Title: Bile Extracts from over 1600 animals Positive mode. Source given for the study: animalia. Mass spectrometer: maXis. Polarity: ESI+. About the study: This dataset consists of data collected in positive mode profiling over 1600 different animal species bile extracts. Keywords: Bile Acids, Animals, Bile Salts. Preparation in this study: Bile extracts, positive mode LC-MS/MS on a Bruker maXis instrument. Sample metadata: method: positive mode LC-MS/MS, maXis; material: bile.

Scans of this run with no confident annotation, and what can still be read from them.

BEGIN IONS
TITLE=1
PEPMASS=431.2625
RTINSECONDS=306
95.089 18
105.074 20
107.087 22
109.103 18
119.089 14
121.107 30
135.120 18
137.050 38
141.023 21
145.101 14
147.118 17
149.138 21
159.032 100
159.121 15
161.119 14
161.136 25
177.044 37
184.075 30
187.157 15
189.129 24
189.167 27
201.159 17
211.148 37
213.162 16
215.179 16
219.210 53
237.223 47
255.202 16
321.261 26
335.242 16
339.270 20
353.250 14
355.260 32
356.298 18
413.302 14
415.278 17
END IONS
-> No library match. No confident formula. By mass alone: 147.118 C11H15+, 109.103 C8H13+, 107.087 C8H11+.

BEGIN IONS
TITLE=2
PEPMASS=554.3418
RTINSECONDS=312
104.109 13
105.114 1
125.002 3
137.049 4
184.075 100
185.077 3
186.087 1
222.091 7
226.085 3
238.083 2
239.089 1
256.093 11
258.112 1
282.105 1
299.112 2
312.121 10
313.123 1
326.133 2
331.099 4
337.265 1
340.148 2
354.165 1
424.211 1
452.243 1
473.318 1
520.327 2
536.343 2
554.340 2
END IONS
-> Ion C26H53NO9P+, likely [M+H]+ of C26H52NO9P; structure open. Estimated probability 0.97.
Assigned peaks: m/z 184.075 C5H15NO4P+; m/z 312.121 C11H23NO7P+
Candidates for C26H52NO9P [M+H]+, with the chance of each: CC(=O)OC(COCCCCCCCCCCCCCCCC(=O)O)COP(=O)([O-])OCC[N+](C)(C)C 0.24; CCCCCCCCC1OC1CCCCCCCC(=O)OCC(COP(=O)([O-])OCC[N+](C)(C)C)OO (in silico) 0.05; something else 0.71

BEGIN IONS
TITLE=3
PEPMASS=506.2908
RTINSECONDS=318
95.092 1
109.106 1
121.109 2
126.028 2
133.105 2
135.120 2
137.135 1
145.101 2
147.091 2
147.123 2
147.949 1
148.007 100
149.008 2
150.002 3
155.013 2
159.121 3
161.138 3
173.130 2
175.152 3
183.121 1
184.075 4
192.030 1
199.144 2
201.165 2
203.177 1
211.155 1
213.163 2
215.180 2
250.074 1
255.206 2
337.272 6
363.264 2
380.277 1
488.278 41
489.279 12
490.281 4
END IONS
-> [M+Na]+ of C26H45NO5S; a weak lead is Taurolithocholic acid, CC(CCC(=O)NCCS(=O)(=O)O)C1CCC2C3CCC4CC(O)CCC4(C)C3CCC12C or something close to it. This scan alone may not settle the call. Estimated probability 0.55.
Assigned peaks: m/z 148.007 C4H6NO3S+; m/z 337.272 C19H38NaO3+ loss of C7H7NO2S

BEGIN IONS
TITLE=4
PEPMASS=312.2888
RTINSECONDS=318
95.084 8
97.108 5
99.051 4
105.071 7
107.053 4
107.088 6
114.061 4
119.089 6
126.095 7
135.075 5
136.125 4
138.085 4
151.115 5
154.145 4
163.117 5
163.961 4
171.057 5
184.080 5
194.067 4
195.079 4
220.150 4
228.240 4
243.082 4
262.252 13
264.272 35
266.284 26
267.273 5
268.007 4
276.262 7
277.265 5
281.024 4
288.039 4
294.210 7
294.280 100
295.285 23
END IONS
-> Ion C19H38NO2+, likely [M+H]+ of C19H37NO2; structure open. Estimated probability 0.82.
Assigned peaks: m/z 105.071 C8H9+; m/z 264.272 C18H34N+ loss of CH4O2; m/z 266.284 C18H36N+ loss of CH2O2; m/z 294.280 C19H36NO+ loss of H2O

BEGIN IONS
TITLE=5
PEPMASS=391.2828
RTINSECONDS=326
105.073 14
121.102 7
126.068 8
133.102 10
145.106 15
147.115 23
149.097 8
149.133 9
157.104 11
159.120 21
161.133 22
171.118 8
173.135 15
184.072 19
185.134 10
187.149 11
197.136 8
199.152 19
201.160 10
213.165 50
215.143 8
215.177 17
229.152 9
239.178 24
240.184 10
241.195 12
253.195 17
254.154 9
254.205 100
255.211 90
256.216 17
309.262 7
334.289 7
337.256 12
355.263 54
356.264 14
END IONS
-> [M+H]+ of C24H38O4; best candidate, uncertain: 12-Ketolithocholic acid, CC(CCC(=O)O)C1CCC2C3CCC4CC(O)CCC4(C)C3CC(=O)C12C. Likely class: Steroids and steroid derivatives. This scan alone may not settle the call. Estimated probability 0.68.
Assigned peaks: m/z 121.102 C9H13+; m/z 133.102 C10H13+; m/z 149.097 C10H13O+; m/z 149.133 C11H17+; m/z 157.104 C12H13+; m/z 161.133 C12H17+; m/z 171.118 C13H15+; m/z 185.134 C14H17+; m/z 187.149 C14H19+; m/z 213.165 C16H21+ loss of C8H18O4; m/z 215.143 C15H19O+ loss of C9H20O3; m/z 241.195 C18H25+ loss of C6H14O4; m/z 255.211 C19H27+ loss of C5H12O4; m/z 309.262 C23H33+ loss of CH6O4; m/z 337.256 C24H33O+ loss of 3 H2O; m/z 355.263 C24H35O2+ loss of 2 H2O
Candidates for C24H38O4 [M+H]+, with the chance of each: 12-Ketolithocholic acid, CC(CCC(=O)O)C1CCC2C3CCC4CC(O)CCC4(C)C3CC(=O)C12C 0.68; 7beta-Hydroxy-12-oxo-5beta-cholan-24-oic Acid, CC(CCC(=O)O)C1CCC2C3C(O)CC4CCCCC4(C)C3CC(=O)C12C 0.08; 3a,7k-chenodeoxy-cholic-acid, CC(CCC(=O)O)C1CCC2C3C(=O)CC4CC(O)CCC4(C)C3CCC12C 0.03; something else 0.21

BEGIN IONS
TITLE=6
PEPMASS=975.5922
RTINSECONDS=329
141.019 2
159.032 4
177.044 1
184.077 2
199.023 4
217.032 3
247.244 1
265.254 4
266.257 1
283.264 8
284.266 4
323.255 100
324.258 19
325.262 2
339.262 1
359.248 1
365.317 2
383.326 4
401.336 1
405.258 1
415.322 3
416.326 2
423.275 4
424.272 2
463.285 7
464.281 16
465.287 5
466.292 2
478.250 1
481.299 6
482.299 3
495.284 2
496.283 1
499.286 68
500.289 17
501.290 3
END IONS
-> Best ion formula, uncertain: C44H94N2NaO15P2+. This ion alone may not settle the call. Estimated probability 0.50.
Assigned peaks: m/z 283.264 C18H35O2+

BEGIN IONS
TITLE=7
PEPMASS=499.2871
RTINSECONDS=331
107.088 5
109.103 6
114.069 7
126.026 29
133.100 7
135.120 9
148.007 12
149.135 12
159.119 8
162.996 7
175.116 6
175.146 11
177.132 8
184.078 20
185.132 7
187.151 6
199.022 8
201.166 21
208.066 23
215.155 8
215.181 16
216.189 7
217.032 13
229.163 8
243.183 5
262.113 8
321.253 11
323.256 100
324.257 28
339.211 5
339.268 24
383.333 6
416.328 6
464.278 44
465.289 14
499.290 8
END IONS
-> Best ion formula, uncertain: C24H44NaO9+. This scan alone may not settle the call. Estimated probability 0.81.
Assigned peaks: m/z 107.088 C8H11+; m/z 109.103 C8H13+; m/z 149.135 C11H17+; m/z 159.119 C12H15+; m/z 187.151 C14H19+; m/z 199.022 C6H8NaO6+; m/z 201.166 C15H21+; m/z 215.181 C16H23+; m/z 217.032 C6H10NaO7+; m/z 323.256 C18H36NaO3+ loss of C6H8O6; m/z 499.290 precursor

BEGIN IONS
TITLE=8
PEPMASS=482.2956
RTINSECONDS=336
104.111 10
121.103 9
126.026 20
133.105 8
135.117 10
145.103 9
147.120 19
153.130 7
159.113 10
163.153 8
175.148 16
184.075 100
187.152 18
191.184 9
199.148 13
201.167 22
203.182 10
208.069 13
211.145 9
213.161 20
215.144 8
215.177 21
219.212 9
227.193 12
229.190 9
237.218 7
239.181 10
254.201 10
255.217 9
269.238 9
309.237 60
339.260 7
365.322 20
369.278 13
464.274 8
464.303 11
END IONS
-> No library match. No confident formula. By mass alone: 121.103 C9H13+.

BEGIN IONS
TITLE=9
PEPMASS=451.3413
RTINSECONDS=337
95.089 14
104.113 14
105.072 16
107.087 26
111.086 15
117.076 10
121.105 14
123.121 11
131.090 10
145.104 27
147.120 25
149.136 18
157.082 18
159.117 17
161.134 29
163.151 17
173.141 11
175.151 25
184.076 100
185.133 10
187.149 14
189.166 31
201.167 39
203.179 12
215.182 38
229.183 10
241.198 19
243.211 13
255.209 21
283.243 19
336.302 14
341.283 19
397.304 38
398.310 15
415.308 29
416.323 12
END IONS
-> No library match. No confident formula. By mass alone: 161.134 C12H17+, 107.087 C8H11+, 105.072 C8H9+.

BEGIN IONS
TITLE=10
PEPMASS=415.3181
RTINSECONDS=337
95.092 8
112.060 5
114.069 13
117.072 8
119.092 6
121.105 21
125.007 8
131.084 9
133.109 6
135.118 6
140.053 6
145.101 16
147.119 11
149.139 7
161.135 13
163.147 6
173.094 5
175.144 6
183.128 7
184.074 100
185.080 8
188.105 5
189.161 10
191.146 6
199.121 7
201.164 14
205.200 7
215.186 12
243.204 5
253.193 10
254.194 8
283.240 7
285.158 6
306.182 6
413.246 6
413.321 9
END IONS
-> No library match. No confident formula. By mass alone: 135.118 C10H15+, 117.072 C9H9+.

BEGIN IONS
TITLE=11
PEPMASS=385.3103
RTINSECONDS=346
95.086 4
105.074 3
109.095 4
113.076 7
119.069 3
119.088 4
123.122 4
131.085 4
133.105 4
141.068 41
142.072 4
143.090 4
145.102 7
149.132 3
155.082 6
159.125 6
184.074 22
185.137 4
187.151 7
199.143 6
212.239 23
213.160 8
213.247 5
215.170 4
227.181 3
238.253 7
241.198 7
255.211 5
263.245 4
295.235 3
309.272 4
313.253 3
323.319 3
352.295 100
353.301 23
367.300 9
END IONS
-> The ion is C26H41O2+. This scan alone may not settle the call. Much of the strong signal is not assigned to this ion.

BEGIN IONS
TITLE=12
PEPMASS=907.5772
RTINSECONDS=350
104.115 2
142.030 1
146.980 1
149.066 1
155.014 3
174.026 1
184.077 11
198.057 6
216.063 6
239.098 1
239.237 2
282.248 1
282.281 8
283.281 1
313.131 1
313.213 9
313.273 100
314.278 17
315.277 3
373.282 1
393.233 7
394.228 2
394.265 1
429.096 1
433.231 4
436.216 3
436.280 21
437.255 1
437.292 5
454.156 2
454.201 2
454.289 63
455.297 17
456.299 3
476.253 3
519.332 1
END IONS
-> The ion is C42H89N2O14P2+.

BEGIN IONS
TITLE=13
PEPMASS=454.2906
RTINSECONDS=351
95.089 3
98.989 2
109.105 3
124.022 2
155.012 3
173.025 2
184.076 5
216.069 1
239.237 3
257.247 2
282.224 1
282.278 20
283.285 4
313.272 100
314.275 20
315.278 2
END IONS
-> The ion is C21H45NO7P+. This scan alone may not settle the call.

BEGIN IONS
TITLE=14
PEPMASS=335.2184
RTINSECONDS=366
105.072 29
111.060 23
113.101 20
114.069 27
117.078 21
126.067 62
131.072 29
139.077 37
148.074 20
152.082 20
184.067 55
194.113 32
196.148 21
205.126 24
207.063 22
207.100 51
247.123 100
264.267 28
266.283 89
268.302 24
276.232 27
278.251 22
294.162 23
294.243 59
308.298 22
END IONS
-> Best ion formula, uncertain: C18H32NaO4+. This ion alone may not settle the call. Much of the strong signal is not assigned to this ion.

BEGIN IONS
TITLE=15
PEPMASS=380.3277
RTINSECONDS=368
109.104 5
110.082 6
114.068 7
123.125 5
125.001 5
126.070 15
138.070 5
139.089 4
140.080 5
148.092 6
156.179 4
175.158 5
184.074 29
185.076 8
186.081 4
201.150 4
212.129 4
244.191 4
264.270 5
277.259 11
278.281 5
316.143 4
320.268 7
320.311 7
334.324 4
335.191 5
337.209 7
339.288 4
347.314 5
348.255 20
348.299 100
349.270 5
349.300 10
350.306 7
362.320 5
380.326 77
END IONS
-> Best ion formula, uncertain: C22H42N3O2+. This scan alone may not settle the call.

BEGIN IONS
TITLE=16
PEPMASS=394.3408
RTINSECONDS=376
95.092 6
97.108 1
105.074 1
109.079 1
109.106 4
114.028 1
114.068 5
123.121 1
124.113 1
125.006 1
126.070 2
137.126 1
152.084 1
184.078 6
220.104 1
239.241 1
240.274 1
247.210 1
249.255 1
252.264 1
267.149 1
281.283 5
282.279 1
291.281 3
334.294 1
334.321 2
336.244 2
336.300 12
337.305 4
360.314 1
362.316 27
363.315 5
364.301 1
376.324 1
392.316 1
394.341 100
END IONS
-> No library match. Tentative formulas, best first: C23H44N3O2+ (score 0.26, explains 62%). Losses from the precursor: CH4O to 362.316.
